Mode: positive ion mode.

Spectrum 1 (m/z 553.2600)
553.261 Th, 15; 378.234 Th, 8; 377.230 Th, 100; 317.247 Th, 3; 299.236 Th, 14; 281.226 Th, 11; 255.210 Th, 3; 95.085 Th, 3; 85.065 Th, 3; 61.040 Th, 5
C26H42NaO11+; most likely C26H42O11 as [M+Na]+. No structure assigned. Estimated probability 0.89. It comes off at 260 s.
Peaks:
553.261 C26H42NaO11+ precursor
377.230 C20H34NaO5+
299.236 C21H31O+
281.226 C21H29+

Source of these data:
Organism or sample type: Homo sapiens
Instrument: Q Exactive
Preparation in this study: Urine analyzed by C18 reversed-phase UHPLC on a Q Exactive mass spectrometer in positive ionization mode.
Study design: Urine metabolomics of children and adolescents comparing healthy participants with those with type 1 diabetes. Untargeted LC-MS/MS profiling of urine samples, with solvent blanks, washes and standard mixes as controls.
Material: urine
Method: C18 RP-UHPLC positive mode, Q Exactive
Clinical group: type 1 diabetes
Study: SEED Grants - - Urine
MassIVE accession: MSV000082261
